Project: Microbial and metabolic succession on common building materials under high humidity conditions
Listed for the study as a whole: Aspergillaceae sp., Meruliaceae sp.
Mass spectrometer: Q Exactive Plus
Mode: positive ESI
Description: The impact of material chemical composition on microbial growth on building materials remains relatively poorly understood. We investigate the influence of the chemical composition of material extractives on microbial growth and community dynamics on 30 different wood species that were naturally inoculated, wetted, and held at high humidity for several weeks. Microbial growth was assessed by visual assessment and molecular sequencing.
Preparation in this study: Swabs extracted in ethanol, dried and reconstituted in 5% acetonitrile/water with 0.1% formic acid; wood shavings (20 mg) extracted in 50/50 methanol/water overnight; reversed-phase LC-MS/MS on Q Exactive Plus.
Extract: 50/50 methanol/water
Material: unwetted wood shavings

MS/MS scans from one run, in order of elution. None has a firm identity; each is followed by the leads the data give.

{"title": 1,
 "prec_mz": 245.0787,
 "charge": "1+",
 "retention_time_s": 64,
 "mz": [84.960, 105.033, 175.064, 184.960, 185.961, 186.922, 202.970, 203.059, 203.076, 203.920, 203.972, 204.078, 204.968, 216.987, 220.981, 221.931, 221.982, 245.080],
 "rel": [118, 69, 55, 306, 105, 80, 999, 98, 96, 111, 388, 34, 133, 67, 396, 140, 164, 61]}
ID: Ion formula probably C12H14NaO4+. This ion alone may not settle the call. Much of the strong signal is not assigned to this ion.

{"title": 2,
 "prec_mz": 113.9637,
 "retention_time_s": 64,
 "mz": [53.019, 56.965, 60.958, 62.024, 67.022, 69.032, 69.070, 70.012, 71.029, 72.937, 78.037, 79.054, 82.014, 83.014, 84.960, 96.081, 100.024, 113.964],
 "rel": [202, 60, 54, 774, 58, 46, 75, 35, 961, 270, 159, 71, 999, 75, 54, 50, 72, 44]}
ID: Formula: undetermined. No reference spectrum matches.

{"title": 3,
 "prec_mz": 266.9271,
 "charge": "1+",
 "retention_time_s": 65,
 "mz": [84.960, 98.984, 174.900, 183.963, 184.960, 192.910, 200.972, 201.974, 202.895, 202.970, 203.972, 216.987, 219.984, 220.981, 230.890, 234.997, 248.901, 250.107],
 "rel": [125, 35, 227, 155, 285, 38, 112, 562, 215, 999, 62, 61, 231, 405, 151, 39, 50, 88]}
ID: Reads as inorganic or metal-containing ion. Estimated probability 0.80.

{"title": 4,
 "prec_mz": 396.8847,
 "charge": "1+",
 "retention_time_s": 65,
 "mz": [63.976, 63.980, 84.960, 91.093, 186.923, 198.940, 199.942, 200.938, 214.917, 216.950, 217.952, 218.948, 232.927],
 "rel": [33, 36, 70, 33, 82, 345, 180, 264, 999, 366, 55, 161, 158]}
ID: Reads as inorganic or metal-containing ion. Estimated probability 0.80.

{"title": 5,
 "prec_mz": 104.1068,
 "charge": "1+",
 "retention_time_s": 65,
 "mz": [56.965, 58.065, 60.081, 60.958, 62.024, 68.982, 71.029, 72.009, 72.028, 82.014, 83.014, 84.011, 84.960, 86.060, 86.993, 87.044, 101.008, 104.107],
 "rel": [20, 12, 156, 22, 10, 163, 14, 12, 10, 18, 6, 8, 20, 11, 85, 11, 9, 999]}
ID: Ion formula C5H14NO+; adduct and structure open.

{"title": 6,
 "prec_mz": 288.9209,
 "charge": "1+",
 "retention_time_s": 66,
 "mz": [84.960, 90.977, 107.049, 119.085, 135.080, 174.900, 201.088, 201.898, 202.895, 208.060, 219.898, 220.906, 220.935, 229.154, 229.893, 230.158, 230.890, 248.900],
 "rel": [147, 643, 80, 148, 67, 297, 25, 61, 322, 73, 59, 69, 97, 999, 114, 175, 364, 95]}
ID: Reads as inorganic or metal-containing ion. Estimated probability 0.80.

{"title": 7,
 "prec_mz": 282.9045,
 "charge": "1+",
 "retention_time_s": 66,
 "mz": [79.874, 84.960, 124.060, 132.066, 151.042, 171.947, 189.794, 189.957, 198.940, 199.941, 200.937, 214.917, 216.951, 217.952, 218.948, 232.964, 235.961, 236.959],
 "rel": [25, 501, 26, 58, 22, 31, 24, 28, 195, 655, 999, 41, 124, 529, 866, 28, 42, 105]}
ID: Reads as inorganic or metal-containing ion. Estimated probability 0.80.

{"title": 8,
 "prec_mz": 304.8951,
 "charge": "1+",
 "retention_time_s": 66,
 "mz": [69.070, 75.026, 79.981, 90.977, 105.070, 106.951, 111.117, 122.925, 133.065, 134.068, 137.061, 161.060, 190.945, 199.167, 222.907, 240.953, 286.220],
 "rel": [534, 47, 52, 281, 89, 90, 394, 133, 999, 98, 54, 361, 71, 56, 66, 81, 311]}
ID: Reads as inorganic or metal-containing ion. A better scan would help confirm this. Estimated probability 0.78.

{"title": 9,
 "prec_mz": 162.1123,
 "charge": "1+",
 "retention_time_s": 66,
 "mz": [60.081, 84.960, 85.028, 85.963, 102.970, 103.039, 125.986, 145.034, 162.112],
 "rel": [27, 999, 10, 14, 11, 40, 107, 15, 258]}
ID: Ion formula C7H16NO3+; adduct and structure open. Much of the strong signal is not assigned to this ion.

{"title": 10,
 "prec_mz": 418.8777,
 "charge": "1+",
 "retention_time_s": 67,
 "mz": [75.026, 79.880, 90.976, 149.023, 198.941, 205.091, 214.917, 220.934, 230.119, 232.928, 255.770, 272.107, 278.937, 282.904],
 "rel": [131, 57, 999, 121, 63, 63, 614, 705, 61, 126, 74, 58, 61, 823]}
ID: Reads as inorganic or metal-containing ion. Estimated probability 0.80.

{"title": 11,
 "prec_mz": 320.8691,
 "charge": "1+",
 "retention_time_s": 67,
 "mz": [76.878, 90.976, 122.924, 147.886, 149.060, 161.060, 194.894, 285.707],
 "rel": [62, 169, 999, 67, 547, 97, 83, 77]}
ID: Reads as inorganic or metal-containing ion. Estimated probability 0.65.

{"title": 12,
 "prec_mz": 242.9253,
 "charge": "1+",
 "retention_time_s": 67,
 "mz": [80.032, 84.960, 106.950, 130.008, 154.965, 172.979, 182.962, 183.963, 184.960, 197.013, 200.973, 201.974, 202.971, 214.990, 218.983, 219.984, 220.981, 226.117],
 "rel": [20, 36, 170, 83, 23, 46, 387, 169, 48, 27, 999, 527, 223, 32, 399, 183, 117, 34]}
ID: Reads as inorganic or metal-containing ion. Estimated probability 0.80.

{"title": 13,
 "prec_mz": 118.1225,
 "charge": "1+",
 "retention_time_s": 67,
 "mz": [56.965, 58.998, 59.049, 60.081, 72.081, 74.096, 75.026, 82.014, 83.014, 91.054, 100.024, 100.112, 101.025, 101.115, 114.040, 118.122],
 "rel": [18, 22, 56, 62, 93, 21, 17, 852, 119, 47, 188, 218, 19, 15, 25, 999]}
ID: Ion formula C6H16NO+; adduct and structure open.

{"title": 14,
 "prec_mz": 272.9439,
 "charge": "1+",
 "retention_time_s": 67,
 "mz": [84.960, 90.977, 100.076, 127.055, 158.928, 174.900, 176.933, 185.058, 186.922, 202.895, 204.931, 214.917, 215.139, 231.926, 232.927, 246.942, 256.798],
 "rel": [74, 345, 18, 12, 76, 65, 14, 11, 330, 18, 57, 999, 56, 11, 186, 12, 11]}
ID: Reads as inorganic or metal-containing ion. Estimated probability 0.80.

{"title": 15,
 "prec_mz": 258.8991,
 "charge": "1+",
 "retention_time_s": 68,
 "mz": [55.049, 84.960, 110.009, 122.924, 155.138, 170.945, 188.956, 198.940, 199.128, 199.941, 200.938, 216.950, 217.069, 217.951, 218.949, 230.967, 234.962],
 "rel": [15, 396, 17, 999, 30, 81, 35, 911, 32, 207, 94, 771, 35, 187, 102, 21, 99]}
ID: Reads as inorganic or metal-containing ion. Estimated probability 0.80.

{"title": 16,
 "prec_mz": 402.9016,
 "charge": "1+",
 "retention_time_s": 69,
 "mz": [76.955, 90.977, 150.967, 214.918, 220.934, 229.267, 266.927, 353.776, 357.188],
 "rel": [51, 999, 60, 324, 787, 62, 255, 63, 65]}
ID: Reads as inorganic or metal-containing ion. Estimated probability 0.80.

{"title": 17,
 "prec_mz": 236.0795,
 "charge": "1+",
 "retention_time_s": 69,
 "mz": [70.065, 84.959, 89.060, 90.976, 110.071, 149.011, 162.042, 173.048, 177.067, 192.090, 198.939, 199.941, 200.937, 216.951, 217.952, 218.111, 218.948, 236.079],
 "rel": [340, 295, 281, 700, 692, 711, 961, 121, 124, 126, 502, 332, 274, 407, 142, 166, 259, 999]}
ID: Ion formula probably C9H15KN3O2+. This ion alone may not settle the call.

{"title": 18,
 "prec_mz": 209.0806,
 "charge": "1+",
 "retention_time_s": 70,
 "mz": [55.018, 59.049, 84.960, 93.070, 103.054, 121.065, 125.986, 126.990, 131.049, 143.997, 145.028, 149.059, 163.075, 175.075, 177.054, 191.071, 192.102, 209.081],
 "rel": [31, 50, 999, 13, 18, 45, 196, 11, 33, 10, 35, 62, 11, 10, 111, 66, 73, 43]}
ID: Ion formula C11H13O4+; adduct and structure open. Much of the strong signal is not assigned to this ion.

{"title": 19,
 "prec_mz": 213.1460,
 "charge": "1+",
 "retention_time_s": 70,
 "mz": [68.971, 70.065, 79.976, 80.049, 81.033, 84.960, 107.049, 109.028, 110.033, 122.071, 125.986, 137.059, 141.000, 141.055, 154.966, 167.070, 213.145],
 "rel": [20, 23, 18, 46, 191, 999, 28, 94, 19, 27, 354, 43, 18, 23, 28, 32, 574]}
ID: Reads as inorganic or metal-containing ion. Estimated probability 0.80.

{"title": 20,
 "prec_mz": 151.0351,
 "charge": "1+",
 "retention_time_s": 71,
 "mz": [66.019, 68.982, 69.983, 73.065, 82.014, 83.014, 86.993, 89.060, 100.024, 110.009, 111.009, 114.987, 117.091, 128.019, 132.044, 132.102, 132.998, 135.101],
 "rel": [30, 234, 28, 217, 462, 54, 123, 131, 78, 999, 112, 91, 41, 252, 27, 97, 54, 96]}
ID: Formula: undetermined. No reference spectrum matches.

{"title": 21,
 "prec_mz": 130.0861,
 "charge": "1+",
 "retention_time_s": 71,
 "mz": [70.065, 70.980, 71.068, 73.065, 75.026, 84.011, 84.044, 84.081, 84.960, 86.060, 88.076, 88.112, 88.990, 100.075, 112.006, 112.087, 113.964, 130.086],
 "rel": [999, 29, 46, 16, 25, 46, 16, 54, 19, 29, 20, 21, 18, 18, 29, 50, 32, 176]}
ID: Likely formula C6H11NO2 ([M+H]+, ion C6H12NO2+). Estimated probability 0.83.
Annotated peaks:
130.086 precursor
84.081 C5H10N+ (CH2O2 lost)
70.065 C4H8N+ (C2H4O2 lost)

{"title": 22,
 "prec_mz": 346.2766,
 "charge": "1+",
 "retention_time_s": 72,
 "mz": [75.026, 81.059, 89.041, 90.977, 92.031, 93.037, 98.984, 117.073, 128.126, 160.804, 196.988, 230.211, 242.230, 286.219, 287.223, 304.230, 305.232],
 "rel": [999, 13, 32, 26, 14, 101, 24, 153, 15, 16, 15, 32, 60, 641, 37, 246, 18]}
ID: Mass differences fit C3H6 to 304.230. Ranked ion formulas (unconfirmed): C19H40NO2S+ 0.59. Top candidate: [M+H]+ of C19H39NO2S. Under C19H40NO2S+: main product ions: 304.230 C16H34NO2S+, 286.219 C16H32NOS+, 117.073 C6H13S+, 93.037 C3H9OS+, 75.026 C3H7S+. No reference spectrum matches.

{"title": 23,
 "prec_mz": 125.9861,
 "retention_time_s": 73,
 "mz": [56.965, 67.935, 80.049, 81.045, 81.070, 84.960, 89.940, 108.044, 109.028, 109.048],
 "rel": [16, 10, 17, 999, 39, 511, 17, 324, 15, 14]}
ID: Formula: undetermined. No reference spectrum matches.

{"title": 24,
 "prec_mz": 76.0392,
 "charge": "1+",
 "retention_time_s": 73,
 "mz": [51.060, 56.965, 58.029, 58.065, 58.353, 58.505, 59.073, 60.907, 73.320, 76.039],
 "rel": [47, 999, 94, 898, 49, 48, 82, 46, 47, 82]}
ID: Ion formula probably C2H6NO2+. Much of the strong signal is not assigned to this ion.

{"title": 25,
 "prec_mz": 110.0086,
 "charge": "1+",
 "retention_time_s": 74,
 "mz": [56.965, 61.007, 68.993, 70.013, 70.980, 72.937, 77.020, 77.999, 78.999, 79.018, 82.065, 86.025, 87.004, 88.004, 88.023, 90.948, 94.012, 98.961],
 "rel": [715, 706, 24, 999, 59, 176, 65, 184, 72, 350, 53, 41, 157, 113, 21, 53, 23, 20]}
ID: Formula: undetermined. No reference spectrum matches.
